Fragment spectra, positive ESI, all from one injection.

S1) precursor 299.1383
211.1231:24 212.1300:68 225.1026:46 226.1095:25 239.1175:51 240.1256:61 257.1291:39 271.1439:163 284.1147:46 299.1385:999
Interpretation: Tentative composition C17H19N2O3+. This scan alone may not settle the call. Eluted at 529 s.
Assigned peaks: 211.1231: C14H15N2+ (C3H4O3 lost); 212.1300: C14H16N2+•; 225.1026: C14H13N2O+ (C3H6O2 lost); 226.1095: C14H14N2O+•; 239.1175: C15H15N2O+ (C2H4O2 lost); 240.1256: C15H16N2O+•; 257.1291: C15H17N2O2+ (C2H2O lost); 271.1439: C16H19N2O2+ (CO lost); 284.1147: C16H16N2O3+•; 299.1385: C17H19N2O3+ precursor
Chance of each structure for C17H18N2O3 [M+H]+: COC(=O)N1C(=O)C(=Cc2[nH]c(C)cc2C)C2=CCCC=C21 0.07; CCCc1ccc2c(c1)[nH]c(=O)c1ccc(CCC(=O)O)n12 0.04; methyl 1-(8-formylquinolin-7-yl)piperidine-2-carboxylate, COC(=O)C1CCCCN1c1ccc2cccnc2c1C=O 0.04; none of these 0.85

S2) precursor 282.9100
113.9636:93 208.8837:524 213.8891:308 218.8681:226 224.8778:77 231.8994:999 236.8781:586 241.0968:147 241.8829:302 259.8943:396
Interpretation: Reads as inorganic or metal-containing ion. Eluted at 530 s.

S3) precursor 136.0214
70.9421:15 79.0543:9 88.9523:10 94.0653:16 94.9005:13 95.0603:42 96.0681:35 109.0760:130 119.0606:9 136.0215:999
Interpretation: Tentative composition C7H6NS+. This scan alone may not settle the call. Eluted at 531 s.

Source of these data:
Source: Mus musculus
Acquired on: Q Exactive
Material: stool
Treatment: MV
Time: necropsy
Strain: C57BL/6N
Sleep: sleep deprivation
Method: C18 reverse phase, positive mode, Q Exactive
Latitude and longitude as deposited: 42.06 N, 87.67 W
Extract: methanol-water (1:1)
Title: ONR Primary - Stool
Tags: sleep, GNPS, ONR, Stool, Metabolomics
